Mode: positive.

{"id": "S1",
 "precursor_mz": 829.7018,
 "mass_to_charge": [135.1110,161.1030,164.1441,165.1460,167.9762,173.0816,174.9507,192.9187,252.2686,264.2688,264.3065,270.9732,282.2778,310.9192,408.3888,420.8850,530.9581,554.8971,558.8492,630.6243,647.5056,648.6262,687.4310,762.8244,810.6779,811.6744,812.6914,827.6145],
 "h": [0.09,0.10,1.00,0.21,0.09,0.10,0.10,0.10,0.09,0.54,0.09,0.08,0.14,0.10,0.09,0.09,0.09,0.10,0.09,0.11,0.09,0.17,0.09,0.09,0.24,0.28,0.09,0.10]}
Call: Tentatively the lipid HexCer 42:1;O3 (C48H93NO9, [M+H]+). What was isolated is the M+1 isotope of that ion. Estimated probability 0.58. Observed at 13.7 min.

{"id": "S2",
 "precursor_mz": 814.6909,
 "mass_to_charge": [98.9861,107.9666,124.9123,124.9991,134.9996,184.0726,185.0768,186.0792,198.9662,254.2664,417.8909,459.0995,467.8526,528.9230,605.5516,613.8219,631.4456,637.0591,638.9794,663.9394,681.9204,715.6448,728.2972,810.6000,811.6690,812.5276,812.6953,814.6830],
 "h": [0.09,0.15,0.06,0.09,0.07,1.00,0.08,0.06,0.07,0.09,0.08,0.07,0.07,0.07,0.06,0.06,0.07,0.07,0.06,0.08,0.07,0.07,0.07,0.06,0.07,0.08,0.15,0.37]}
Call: Ion formula probably C47H94N2O6P+. What was isolated is the M+1 isotope of that ion. Estimated probability 0.58. Observed at 11.6 min.

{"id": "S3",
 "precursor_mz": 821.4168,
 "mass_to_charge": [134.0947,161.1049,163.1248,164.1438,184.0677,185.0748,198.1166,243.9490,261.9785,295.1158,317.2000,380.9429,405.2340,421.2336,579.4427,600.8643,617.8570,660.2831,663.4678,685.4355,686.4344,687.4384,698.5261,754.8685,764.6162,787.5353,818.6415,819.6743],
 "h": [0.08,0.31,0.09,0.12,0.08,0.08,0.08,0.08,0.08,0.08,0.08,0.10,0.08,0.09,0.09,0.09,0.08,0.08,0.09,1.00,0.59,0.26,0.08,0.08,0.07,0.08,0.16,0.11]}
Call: Small ions: 164.1438 C11H18N+. No formula scored well. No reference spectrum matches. Observed at 13.6 min.

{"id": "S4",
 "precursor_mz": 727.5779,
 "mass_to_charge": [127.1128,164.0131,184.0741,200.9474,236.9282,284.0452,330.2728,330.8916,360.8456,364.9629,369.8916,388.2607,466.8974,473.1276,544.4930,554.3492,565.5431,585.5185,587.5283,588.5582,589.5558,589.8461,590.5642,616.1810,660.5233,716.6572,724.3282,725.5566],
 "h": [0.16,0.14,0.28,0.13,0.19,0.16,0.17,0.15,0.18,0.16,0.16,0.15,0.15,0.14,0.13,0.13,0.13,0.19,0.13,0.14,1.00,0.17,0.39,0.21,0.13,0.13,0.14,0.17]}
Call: Ion formula probably C39H81N2NaO6P+. This ion alone may not settle the call. Observed at 12.4 min.

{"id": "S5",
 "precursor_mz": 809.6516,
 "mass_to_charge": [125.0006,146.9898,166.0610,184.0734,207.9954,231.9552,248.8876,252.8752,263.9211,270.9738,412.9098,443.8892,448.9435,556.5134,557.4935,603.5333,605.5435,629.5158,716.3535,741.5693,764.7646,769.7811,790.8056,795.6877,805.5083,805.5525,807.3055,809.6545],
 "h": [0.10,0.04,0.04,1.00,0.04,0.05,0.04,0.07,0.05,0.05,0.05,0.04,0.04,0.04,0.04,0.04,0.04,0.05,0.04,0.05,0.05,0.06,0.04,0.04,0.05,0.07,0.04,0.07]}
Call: Ion formula probably C47H90N2O6P+. Estimated probability 0.64. Observed at 12.5 min.
Peak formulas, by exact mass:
125.0006 = C2H6O4P+
166.0610 = C5H13NO3P+
809.6545 = C47H90N2O6P+ precursor

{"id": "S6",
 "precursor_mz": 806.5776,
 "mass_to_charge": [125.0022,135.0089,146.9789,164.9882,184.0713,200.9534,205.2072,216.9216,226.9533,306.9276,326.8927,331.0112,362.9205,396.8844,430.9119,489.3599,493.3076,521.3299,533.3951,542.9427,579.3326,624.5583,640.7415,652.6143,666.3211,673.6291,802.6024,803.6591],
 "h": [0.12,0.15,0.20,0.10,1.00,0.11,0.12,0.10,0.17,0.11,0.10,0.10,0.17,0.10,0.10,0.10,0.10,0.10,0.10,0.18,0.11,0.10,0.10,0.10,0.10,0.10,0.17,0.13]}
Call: Tentatively the lipid PC 38:6 (C46H80NO8P, [M+H]+). Observed at 13.5 min.

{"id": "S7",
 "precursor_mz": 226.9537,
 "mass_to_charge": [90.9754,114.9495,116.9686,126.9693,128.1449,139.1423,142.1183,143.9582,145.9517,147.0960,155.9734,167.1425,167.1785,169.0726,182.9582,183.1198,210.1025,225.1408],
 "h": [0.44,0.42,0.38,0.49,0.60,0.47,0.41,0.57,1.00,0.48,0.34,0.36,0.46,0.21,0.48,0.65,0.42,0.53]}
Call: No formula scored well. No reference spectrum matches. Observed at 13.3 min.

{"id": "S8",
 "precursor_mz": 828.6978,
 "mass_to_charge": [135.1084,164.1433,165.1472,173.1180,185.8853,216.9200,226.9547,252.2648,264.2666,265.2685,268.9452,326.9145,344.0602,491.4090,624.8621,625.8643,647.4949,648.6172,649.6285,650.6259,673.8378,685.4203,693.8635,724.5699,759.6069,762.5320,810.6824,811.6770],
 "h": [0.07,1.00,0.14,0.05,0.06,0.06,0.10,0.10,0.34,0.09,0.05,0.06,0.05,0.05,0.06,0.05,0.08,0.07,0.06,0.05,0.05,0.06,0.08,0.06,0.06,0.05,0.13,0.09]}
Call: Probably HexCer 42:1;O3, C48H93NO9, as [M+H]+. Estimated probability 0.74. Observed at 13.7 min.
Peak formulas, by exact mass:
164.1433 = C11H18N+
173.1180 = C9H17O3+
264.2666 = C18H34N+
649.6285 = C46H81O+
650.6259 = C45H80NO+
810.6824 = C48H92NO8+ (H2O lost)

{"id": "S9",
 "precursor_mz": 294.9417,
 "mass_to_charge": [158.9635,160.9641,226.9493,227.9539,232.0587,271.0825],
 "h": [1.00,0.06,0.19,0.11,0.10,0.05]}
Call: Probably not a sample metabolite as such: salt cluster ion, C4H4O8Na5+. Estimated probability 0.94. Observed at 14.5 min.

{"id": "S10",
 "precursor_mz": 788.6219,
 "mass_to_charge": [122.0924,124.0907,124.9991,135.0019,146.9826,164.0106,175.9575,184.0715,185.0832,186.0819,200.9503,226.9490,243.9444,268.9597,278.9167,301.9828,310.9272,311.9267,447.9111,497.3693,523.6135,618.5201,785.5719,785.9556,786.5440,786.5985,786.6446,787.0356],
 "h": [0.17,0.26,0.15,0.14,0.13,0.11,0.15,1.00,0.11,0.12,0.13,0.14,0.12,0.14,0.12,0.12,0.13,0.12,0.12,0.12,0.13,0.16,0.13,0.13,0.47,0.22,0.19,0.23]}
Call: Likely formula C44H86NO8P ([M+H]+, ion C44H87NO8P+). Observed at 13.5 min.

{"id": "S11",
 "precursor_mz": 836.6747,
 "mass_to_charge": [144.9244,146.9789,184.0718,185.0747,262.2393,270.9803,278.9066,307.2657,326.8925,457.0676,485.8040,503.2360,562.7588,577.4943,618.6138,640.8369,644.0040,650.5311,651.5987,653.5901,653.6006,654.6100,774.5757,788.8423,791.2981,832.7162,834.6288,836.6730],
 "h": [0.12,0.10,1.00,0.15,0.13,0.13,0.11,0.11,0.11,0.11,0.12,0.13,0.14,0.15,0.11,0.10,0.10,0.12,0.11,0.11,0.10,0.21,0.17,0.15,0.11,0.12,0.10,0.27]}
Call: Ion formula probably C49H92N2O6P+. What was isolated is the M+1 isotope of that ion. Observed at 12.3 min.

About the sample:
Organism: Fusobacterium nucleatum
MS platform: maXis
Material: biofilm extract
Study: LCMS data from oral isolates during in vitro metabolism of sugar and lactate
